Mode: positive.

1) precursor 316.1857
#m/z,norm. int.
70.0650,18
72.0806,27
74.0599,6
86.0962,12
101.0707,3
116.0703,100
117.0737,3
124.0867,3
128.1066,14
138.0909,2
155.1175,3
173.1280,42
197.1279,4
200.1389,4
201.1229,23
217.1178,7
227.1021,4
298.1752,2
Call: [M+H]+ of C14H25N3O5; a weak lead is Thr-Val-Pro, CC(C)C(NC(=O)C(N)C(C)O)C(=O)N1CCCC1C(=O)O or something close to it. Class: Carboxylic acids and derivatives. Estimated probability 0.51. Retention 0.6 min.
Peak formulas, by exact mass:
  m/z 217.1178 C9H17N2O4+ loss of C5H9NO
  m/z 201.1229 C9H17N2O3+ loss of C5H9NO2
  m/z 200.1389 C9H18N3O2+ loss of C5H8O3
  m/z 173.1280 C8H17N2O2+ loss of C6H9NO3
  m/z 128.1066 C7H14NO+ loss of C7H12N2O4
  m/z 116.0703 C5H10NO2+
  m/z 86.0962 C5H12N+
  m/z 74.0599 C3H8NO+
  m/z 72.0806 C4H10N+
  m/z 70.0650 C4H8N+
Chance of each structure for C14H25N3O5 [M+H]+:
  Thr-Val-Pro, CC(C)C(NC(=O)C(N)C(C)O)C(=O)N1CCCC1C(=O)O: 0.24
  Val-Thr-Pro, CC(C)C(N)C(=O)NC(C(=O)N1CCCC1C(=O)O)C(C)O: 0.09
  other: 0.67

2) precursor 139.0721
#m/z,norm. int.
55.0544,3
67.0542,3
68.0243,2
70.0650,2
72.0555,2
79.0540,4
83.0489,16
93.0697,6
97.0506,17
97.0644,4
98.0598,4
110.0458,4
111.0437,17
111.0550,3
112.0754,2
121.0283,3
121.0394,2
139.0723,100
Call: Ion formula C4H7N6+; adduct and structure open. This scan alone may not settle the call. Retention 0.6 min.

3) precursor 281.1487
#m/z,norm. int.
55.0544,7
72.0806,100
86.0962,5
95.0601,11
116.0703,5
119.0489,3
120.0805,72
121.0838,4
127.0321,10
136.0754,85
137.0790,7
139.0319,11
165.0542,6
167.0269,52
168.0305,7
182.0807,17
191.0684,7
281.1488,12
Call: [M+H]+ of C14H20N2O4; probably Val-Tyr, CC(C)C(N)C(=O)NC(Cc1ccc(O)cc1)C(=O)O or a near isomer. Class: Carboxylic acids and derivatives. Estimated probability 0.81. Retention 0.6 min.
Peak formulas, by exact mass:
  m/z 281.1488 C14H21N2O4+ precursor
  m/z 182.0807 C9H12NO3+ loss of C5H9NO
  m/z 165.0542 C9H9O3+ loss of C5H12N2O
  m/z 136.0754 C8H10NO+ loss of C6H11NO3
  m/z 120.0805 C8H10N+ loss of C6H11NO4
  m/z 116.0703 C5H10NO2+ loss of C9H11NO2
  m/z 95.0601 C5H7N2+ loss of C9H14O4
  m/z 86.0962 C5H12N+ loss of C9H9NO4
  m/z 72.0806 C4H10N+
  m/z 55.0544 C4H7+
Chance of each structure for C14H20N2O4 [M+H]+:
  Val-Tyr, CC(C)C(N)C(=O)NC(Cc1ccc(O)cc1)C(=O)O: 0.81
  other: 0.19

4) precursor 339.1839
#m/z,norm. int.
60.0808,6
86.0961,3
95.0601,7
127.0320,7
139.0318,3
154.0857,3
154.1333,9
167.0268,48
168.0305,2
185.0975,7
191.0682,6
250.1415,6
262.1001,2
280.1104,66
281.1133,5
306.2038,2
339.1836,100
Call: Best ion formula, uncertain: C16H27N4O2S+. Estimated probability 0.51. Retention 0.6 min.
Peak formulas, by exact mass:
  m/z 339.1836 C16H27N4O2S+ precursor
  m/z 280.1104 C13H18N3O2S+ loss of C3H9N
  m/z 167.0268 C7H7N2OS+ loss of C9H20N2O
  m/z 154.1333 C8H16N3+ loss of C8H11NO2S
  m/z 139.0318 C6H7N2S+
  m/z 127.0320 C5H7N2S+
  m/z 95.0601 C5H7N2+
  m/z 86.0961 C5H12N+
  m/z 60.0808 C3H10N+

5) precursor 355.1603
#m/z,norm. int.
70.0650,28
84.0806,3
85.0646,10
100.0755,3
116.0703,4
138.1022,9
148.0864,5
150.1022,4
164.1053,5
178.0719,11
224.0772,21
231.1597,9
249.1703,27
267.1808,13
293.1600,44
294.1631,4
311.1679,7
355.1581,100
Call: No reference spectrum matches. Formula candidates: C15H23N4O6+ 0.25. Small ions: 150.1022 C8H12N3+, 148.0864 C8H10N3+, 138.1022 C7H12N3+, 116.0703 C5H10NO2+, 100.0755 C5H10NO+, 85.0646 C5H9O+, 84.0806 C5H10N+, 70.0650 C4H8N+. Retention 0.6 min.

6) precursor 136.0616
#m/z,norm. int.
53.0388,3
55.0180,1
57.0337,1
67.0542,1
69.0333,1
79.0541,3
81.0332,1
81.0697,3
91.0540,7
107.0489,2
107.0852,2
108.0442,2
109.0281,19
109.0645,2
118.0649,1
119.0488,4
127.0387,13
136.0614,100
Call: Best ion formula, uncertain: C5H6N5+. Retention 0.6 min.

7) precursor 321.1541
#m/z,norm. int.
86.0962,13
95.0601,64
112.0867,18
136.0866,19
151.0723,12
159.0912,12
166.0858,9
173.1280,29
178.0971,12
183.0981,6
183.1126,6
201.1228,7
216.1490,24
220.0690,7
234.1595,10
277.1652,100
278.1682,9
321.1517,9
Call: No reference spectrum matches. No formula scored well. Mass differences fit CO2 to 277.1652. Small ions: 173.1280 C8H17N2O2+, 159.0912 C10H11N2+, 136.0866 C7H10N3+, 112.0867 C5H10N3+, 95.0601 C5H7N2+, 86.0962 C5H12N+. Retention 0.6 min.

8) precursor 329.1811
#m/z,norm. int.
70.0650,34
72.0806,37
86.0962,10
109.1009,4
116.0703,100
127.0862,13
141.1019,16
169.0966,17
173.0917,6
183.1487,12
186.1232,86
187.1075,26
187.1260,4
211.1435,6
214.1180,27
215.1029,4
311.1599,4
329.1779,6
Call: [M+H]+ of C14H24N4O5; a weak lead is Asn-Val-Pro, CC(C)C(NC(=O)C(N)CC(N)=O)C(=O)N1CCCC1C(=O)O or something close to it. Class: Carboxylic acids and derivatives. Estimated probability 0.59. Retention 0.6 min.
Peak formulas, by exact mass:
  m/z 329.1779 C14H25N4O5+ precursor
  m/z 214.1180 C9H16N3O3+ loss of C5H9NO2
  m/z 211.1435 C11H19N2O2+ loss of C3H6N2O3
  m/z 187.1075 C8H15N2O3+ loss of C6H10N2O2
  m/z 186.1232 C8H16N3O2+ loss of C6H9NO3
  m/z 183.1487 C10H19N2O+ loss of C4H6N2O4
  m/z 173.0917 C7H13N2O3+ loss of C7H12N2O2
  m/z 169.0966 C8H13N2O2+ loss of C6H12N2O3
  m/z 141.1019 C7H13N2O+ loss of C7H12N2O4
  m/z 127.0862 C6H11N2O+
  m/z 116.0703 C5H10NO2+
  m/z 109.1009 C8H13+
  m/z 86.0962 C5H12N+
  m/z 72.0806 C4H10N+
  m/z 70.0650 C4H8N+
Chance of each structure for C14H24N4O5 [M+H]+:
  Asn-Val-Pro, CC(C)C(NC(=O)C(N)CC(N)=O)C(=O)N1CCCC1C(=O)O: 0.59
  other: 0.41

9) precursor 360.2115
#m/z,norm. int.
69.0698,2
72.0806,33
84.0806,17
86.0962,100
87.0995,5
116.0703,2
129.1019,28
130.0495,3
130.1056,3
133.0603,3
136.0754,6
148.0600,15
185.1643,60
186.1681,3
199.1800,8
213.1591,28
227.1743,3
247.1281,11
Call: [M+H]+ of C16H29N3O6; a weak lead is Ile-Val-Glu, CCC(C)C(N)C(=O)NC(C(=O)NC(CCC(=O)O)C(=O)O)C(C)C or something close to it. Estimated probability 0.51. Retention 0.6 min.
Peak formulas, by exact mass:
  m/z 247.1281 C10H19N2O5+ loss of C6H11NO
  m/z 213.1591 C11H21N2O2+ loss of C5H9NO4
  m/z 199.1800 C11H23N2O+ loss of C5H7NO5
  m/z 185.1643 C10H21N2O+ loss of C6H9NO5
  m/z 148.0600 C5H10NO4+
  m/z 136.0754 C8H10NO+
  m/z 129.1019 C6H13N2O+
  m/z 86.0962 C5H12N+
  m/z 84.0806 C5H10N+
  m/z 72.0806 C4H10N+
Chance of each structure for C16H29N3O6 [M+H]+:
  Leu-Val-Glu, CC(C)CC(N)C(=O)NC(C(=O)NC(CCC(=O)O)C(=O)O)C(C)C: 0.18
  Ile-Val-Glu, CCC(C)C(N)C(=O)NC(C(=O)NC(CCC(=O)O)C(=O)O)C(C)C: 0.09
  Val-Leu-Glu, CC(C)CC(NC(=O)C(N)C(C)C)C(=O)NC(CCC(=O)O)C(=O)O: 0.04
  other: 0.69

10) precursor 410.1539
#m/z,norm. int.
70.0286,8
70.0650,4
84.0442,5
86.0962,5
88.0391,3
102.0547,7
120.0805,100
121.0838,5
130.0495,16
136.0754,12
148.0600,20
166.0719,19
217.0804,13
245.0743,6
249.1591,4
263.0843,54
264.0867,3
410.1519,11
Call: [M+H]+ of C18H23N3O8; a weak lead is Phe-Asp-Glu, NC(Cc1ccccc1)C(=O)NC(CC(=O)O)C(=O)NC(CCC(=O)O)C(=O)O or something close to it. Estimated probability 0.63. Retention 0.6 min.
Peak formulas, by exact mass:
  m/z 410.1519 C18H24N3O8+ precursor
  m/z 217.0804 C8H13N2O5+ loss of C10H11NO3
  m/z 148.0600 C5H10NO4+
  m/z 136.0754 C8H10NO+
  m/z 130.0495 C5H8NO3+
  m/z 120.0805 C8H10N+
  m/z 102.0547 C4H8NO2+
  m/z 86.0962 C5H12N+
  m/z 84.0442 C4H6NO+
  m/z 70.0286 C3H4NO+
Chance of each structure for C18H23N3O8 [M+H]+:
  Phe-Asp-Glu, NC(Cc1ccccc1)C(=O)NC(CC(=O)O)C(=O)NC(CCC(=O)O)C(=O)O: 0.63
  Asp-Phe-Glu, NC(CC(=O)O)C(=O)NC(Cc1ccccc1)C(=O)NC(CCC(=O)O)C(=O)O: 0.03
  other: 0.34

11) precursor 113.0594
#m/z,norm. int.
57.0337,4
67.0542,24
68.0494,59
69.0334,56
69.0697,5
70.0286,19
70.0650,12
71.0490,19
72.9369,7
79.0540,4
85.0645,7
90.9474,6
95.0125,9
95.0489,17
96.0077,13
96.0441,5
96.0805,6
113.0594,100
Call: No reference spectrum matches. No formula scored well. Mass differences fit H2O to 95.0489, CO to 85.0645, C2H2O to 71.0490, CH2O2 to 67.0542. Small ions: 95.0489 C6H7O+, 85.0645 C5H9O+, 79.0540 C6H7+, 71.0490 C4H7O+, 70.0286 C3H4NO+, 69.0697 C5H9+, 69.0334 C4H5O+, 68.0494 C4H6N+, 67.0542 C5H7+, 57.0337 C3H5O+. Retention 0.6 min.

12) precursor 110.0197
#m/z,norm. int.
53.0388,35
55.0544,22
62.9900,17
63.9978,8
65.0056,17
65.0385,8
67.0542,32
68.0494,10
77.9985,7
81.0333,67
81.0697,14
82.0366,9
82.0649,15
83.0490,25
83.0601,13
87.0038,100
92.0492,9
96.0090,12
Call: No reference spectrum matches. No formula scored well. Small ions: 65.0385 C5H5+. Retention 0.7 min.

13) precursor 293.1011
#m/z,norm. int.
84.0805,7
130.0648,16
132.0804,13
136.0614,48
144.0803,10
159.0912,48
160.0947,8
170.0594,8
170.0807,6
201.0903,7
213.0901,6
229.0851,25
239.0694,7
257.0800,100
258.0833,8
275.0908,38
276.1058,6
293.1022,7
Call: [M+H]+ of C15H16O6; best candidate, uncertain: Altenuene, COc1cc(O)c2c(c1)C1=CC(O)C(O)CC1(C)OC2=O. Estimated probability 0.58. Retention 0.7 min.
Peak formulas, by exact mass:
  m/z 293.1022 C15H17O6+ precursor
  m/z 275.0908 C15H15O5+ loss of H2O
  m/z 257.0800 C15H13O4+ loss of 2 H2O
  m/z 239.0694 C15H11O3+ loss of 3 H2O
  m/z 229.0851 C14H13O3+ loss of CH2O2 + H2O
  m/z 213.0901 C14H13O2+ loss of CH4O4
  m/z 201.0903 C13H13O2+ loss of C2H4O4
Chance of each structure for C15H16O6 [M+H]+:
  Altenuene, COc1cc(O)c2c(c1)C1=CC(O)C(O)CC1(C)OC2=O: 0.58
  other: 0.42

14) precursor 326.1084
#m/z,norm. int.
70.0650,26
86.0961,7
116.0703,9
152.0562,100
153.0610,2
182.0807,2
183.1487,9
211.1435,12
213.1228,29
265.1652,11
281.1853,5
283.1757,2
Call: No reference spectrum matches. No formula scored well. Small ions: 116.0703 C5H10NO2+, 86.0961 C5H12N+, 70.0650 C4H8N+. Retention 0.7 min.

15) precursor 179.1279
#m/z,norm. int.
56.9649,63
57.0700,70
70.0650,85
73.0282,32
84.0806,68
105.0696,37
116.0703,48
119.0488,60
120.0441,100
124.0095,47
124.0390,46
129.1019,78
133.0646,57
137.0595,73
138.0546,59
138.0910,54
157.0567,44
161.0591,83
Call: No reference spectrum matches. No formula scored well. Small ions: 84.0806 C5H10N+, 70.0650 C4H8N+, 57.0700 C4H9+. Retention 0.7 min.

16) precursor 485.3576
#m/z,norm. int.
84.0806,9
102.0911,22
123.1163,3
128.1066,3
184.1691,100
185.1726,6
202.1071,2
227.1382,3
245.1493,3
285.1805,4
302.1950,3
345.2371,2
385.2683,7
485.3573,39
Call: Best ion formula, uncertain: C26H49N2O6+. Estimated probability 0.50. Retention 0.7 min.
Peak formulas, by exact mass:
  m/z 485.3573 C26H49N2O6+ precursor
  m/z 385.2683 C20H37N2O5+ loss of C6H12O
  m/z 285.1805 C14H25N2O4+
  m/z 184.1691 C11H22NO+
  m/z 102.0911 C5H12NO+
  m/z 84.0806 C5H10N+
Chance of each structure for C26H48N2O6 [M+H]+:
  CC1(C)CC(O)CC(C)(C)N1CCOC(=O)CCC(=O)OCCN1C(C)(C)CC(O)CC1(C)C (in silico): 0.16
  other: 0.84

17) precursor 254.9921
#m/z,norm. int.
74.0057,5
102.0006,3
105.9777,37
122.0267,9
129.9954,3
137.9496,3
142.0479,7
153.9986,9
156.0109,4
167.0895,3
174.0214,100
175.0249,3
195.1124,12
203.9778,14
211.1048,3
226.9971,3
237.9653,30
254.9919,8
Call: Likely formula C6H10N2O3S3 ([M+H]+, ion C6H11N2O3S3+). Estimated probability 0.73. Retention 0.7 min.
Peak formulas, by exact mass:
  m/z 254.9919 C6H11N2O3S3+ precursor
  m/z 237.9653 C6H8NO3S3+ loss of NH3
  m/z 203.9778 C6H6NO3S2+ loss of H5NS
  m/z 174.0214 C6H8NO3S+ loss of H3NS2
  m/z 153.9986 C3H8NO2S2+ loss of C3H3NOS
  m/z 122.0267 C3H8NO2S+ loss of C3H3NOS2
  m/z 105.9777 C2H4NS2+ loss of C4H7NO3S
  m/z 74.0057 C2H4NS+ loss of C4H7NO3S2
Chance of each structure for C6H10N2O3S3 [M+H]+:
  NC1CSSSCC(C(=O)O)NC1=O (in silico): 0.11
  other: 0.89

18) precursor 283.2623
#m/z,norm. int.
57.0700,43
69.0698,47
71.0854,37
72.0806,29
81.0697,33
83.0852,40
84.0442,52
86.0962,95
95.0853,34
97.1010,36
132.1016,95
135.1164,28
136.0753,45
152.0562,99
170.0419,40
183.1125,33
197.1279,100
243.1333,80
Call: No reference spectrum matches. No formula scored well. Small ions: 97.1010 C7H13+, 95.0853 C7H11+, 83.0852 C6H11+, 81.0697 C6H9+, 72.0806 C4H10N+, 71.0854 C5H11+, 69.0698 C5H9+, 57.0700 C4H9+. Retention 0.7 min.

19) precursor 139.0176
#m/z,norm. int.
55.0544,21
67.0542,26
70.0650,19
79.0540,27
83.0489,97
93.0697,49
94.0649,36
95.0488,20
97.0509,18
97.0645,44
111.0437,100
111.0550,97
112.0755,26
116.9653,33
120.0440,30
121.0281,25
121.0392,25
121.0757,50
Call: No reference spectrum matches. No formula scored well. Small ions: 55.0544 C4H7+. Retention 0.7 min.

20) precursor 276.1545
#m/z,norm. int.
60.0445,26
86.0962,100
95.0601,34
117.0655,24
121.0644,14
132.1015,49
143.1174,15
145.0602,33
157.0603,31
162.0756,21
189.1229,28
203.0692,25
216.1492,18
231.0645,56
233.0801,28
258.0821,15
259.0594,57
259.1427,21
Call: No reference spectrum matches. No formula scored well. Small ions: 162.0756 C6H12NO4+, 157.0603 C6H9N2O3+, 145.0602 C5H9N2O3+, 143.1174 C7H15N2O+, 132.1015 C6H14NO2+, 117.0655 C4H9N2O2+, 95.0601 C5H7N2+, 86.0962 C5H12N+, 60.0445 C2H6NO+. Retention 0.7 min.

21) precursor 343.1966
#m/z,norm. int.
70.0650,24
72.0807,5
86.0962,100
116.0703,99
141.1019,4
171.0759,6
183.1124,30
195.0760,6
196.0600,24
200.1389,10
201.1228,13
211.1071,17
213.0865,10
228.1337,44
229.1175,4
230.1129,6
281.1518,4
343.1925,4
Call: [M+H]+ of C15H26N4O5; a weak lead is Leu-Asn-Pro, CC(C)CC(N)C(=O)NC(CC(N)=O)C(=O)N1CCCC1C(=O)O or something close to it. Class: Polypeptides. Estimated probability 0.53. Retention 0.7 min.
Peak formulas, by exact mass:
  m/z 230.1129 C9H16N3O4+ loss of C6H11NO
  m/z 229.1175 C10H17N2O4+ loss of C5H10N2O
  m/z 228.1337 C10H18N3O3+ loss of C5H9NO2
  m/z 213.0865 C9H13N2O4+ loss of C6H14N2O
  m/z 211.1071 C10H15N2O3+ loss of C5H12N2O2
  m/z 201.1228 C9H17N2O3+ loss of C6H10N2O2
  m/z 200.1389 C9H18N3O2+ loss of C6H9NO3
  m/z 196.0600 C9H10NO4+ loss of C6H17N3O
  m/z 195.0760 C9H11N2O3+ loss of C6H16N2O2
  m/z 183.1124 C9H15N2O2+ loss of C6H12N2O3
  m/z 171.0759 C7H11N2O3+ loss of C8H16N2O2
  m/z 141.1019 C7H13N2O+
  m/z 116.0703 C5H10NO2+
  m/z 86.0962 C5H12N+
  m/z 72.0807 C4H10N+
  m/z 70.0650 C4H8N+
Chance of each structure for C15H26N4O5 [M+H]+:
  Leu-Asn-Pro, CC(C)CC(N)C(=O)NC(CC(N)=O)C(=O)N1CCCC1C(=O)O: 0.53
  Ile-Asn-Pro, CCC(C)C(N)C(=O)NC(CC(N)=O)C(=O)N1CCCC1C(=O)O: 0.08
  other: 0.39

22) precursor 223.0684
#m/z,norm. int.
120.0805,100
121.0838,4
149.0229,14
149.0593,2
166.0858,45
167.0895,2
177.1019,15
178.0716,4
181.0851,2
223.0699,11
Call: Likely formula C8H12N2O4 ([M+Na]+, ion C8H12N2NaO4+). Another ion of the same compound would help confirm this. Estimated probability 0.89. Retention 0.7 min.
Peak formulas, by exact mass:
  m/z 223.0699 C8H12N2NaO4+ precursor
  m/z 149.0229 C8H5O3+ loss of H7N2NaO
  m/z 120.0805 C8H10N+ loss of H2NNaO4

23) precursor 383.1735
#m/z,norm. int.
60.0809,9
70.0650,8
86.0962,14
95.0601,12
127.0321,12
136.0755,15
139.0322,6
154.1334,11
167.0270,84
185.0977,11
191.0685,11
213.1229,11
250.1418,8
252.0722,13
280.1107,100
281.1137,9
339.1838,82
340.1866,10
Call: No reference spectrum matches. Formula candidates: C17H27N4O4S+ 0.20. Mass differences fit CO2 to 339.1838. Small ions: 154.1334 C8H16N3+, 136.0755 C8H10NO+, 95.0601 C5H7N2+, 86.0962 C5H12N+, 70.0650 C4H8N+, 60.0809 C3H10N+. Retention 0.7 min.

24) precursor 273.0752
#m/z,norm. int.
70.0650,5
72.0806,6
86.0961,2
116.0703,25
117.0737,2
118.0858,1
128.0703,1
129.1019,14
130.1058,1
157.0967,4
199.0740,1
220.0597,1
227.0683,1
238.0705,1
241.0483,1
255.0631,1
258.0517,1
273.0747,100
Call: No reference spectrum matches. No formula scored well. Small ions: 157.0967 C7H13N2O2+, 129.1019 C6H13N2O+, 128.0703 C6H10NO2+, 116.0703 C5H10NO2+, 86.0961 C5H12N+, 72.0806 C4H10N+, 70.0650 C4H8N+. Retention 0.8 min.

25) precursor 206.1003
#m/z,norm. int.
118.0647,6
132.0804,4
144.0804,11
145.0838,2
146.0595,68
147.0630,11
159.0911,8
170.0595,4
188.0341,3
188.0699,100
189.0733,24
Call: Likely Tryptophan, NC(Cc1c[nH]c2ccccc12)C(=O)O (C11H12N2O2, [M+H]+). Class: Indoles and derivatives. What was isolated is the M+1 isotope of that ion. Estimated probability 0.76. Retention 0.8 min.

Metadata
Species: Alternaria
Instrument: Q Exactive
Extract: ethyl acetate
Method: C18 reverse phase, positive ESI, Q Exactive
Time: 3 weeks
Material: fungal culture extract
Project: Chemical and Genetic Fungal Diversity
Tags: LCMS, ALTERNARIA
